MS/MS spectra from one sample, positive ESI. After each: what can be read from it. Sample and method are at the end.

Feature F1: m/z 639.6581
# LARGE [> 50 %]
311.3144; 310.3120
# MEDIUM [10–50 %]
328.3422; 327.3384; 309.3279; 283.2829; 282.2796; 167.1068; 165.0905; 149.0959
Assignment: Low-mass fragments fit 167.1068 C10H15O2+, 149.0959 C10H13O+. Elutes at 17.4 min.

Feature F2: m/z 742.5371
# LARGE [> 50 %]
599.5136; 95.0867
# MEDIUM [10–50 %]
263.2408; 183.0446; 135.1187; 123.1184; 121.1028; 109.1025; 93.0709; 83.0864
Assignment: The ion is C41H77NO8P+. Elutes at 17.5 min.

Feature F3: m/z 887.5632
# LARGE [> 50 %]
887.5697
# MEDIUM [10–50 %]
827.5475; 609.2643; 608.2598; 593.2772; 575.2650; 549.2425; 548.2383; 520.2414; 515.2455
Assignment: Not annotated. Elutes at 17.8 min.

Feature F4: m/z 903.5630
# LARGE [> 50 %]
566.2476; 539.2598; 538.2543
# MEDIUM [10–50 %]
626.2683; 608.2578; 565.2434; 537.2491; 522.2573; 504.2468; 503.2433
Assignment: Fragment formulas: 565.2434 C33H33N4O5+, 538.2543 C29H36N3O7+, 537.2491 C32H33N4O4+, 504.2468 C29H34N3O5+. Best ion formula, uncertain: C55H75N4O7+. Confidence 0.54. Elutes at 18.3 min.
Ranked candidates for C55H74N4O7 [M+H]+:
  C=Cc1c(C)c2cc3nc(c4c5nc(cc6[nH]c(cc1[nH]2)c(C)c6CC)C(C)=C5C(=O)OC4(O)C(=O)OC)C(CCC(=O)OCC=C(C)CCCC(C)CCCC(C)CCCC(C)C)C3C (26%)
  CCC1=C(C)C2=NC1=CC1=C(C)C3=C(O)C(O)(C(=O)OC)C(=C4NC(=CC5=NC(=C2)C(C(C)=O)=C5C)C(C)C4CCC(=O)OCC=C(C)CCCC(C)CCCC(C)CCCC(C)C)C3=N1 (13%)
  not listed (61%)

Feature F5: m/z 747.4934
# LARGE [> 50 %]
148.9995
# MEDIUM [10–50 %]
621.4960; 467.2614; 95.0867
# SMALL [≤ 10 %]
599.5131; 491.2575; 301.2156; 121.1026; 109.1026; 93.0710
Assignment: Best ion formula, uncertain: C41H73NaO8P+. Another ion of the same compound would help confirm this. Confidence 0.86. Elutes at 18.4 min.

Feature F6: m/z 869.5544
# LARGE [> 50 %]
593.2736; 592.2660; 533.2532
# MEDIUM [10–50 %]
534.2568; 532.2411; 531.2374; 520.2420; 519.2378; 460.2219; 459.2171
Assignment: Main product ions: 593.2736 C35H37N4O5+, 533.2532 C33H33N4O3+, 460.2219 C27H30N3O4+. Best ion formula, uncertain: C55H73N4O5+. Confidence 0.51. Elutes at 18.4 min.
Ranked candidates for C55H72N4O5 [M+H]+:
  C=Cc1c(C)c2cc3nc(c4c5[nH]c(cc6nc(cc1[nH]2)C(C)=C6CC)c(C)c5C(=O)C4C(=O)OC)C(CCC(=O)OCC=C(C)CCC=C(C)CCCC(C)CCCC(C)C)C3C (in silico) (13%)
  not listed (87%)

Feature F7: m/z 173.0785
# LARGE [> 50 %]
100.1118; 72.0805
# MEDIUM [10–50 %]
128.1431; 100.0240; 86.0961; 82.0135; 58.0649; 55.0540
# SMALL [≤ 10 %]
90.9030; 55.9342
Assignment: No annotation. Elutes at 18.5 min.

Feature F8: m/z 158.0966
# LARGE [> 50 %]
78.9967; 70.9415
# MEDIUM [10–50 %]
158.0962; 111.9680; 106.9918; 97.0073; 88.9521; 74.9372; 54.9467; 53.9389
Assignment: Best ion formula, uncertain: C11H12N+. The call may need more than this one scan. Much of the strong signal is not assigned to this ion. Elutes at 19.0 min.

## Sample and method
Species: Piper
Instrument: Orbitrap ID-X
Preparation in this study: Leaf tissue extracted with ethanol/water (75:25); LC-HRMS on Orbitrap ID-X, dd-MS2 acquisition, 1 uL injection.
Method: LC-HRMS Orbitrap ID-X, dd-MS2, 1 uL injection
Extract: ethanol/water 75:25
Material: leaf
Data set: Piper Plants LC-HRMS Screening
Tags: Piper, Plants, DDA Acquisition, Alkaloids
